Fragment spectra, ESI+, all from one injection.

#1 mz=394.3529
83.0858:48[C6H11+] 85.1013:57[C6H13+] 89.0599:829 106.8599:33 107.0703:78[C4H11O3+] 112.0758:555 113.0599:30 113.0711:56 113.0788:66 130.0863:347 133.0860:508 151.0966:113[C6H15O4+] 177.1124:89 195.1227:999[C8H19O5+ (loss of C13H29N)] 248.1492:31 306.1807:31 349.8453:43 377.3250:113 378.2166:31 386.4324:34
Interpretation: The ion is C21H48NO5+. Likely class: Organooxygen compounds. This scan alone may not settle the call. It comes off at 11.3 min.

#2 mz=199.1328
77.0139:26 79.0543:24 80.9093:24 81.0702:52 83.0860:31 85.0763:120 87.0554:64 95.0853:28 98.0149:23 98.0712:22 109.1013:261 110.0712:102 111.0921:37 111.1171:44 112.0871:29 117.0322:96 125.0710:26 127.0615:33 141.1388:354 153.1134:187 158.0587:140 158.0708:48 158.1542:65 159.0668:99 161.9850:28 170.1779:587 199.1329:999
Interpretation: The ion is C11H19O3+. May be an in-source fragment. It comes off at 11.3 min.

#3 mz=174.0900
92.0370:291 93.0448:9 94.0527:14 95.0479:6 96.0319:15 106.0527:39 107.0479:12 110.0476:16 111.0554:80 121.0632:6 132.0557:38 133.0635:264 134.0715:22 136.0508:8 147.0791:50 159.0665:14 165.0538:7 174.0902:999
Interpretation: Neutral losses: HCN to 147.0791. By mass alone: 134.0715 C7H8N3+, 132.0557 C7H6N3+. It comes off at 11.3 min.

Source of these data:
Source given for the study: environmental samples
Acquired on: Q Exactive
Study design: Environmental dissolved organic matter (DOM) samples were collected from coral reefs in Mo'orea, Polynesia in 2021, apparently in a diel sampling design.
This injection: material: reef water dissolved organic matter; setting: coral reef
Study: Moorea2021 Diel PearlJam Recharge
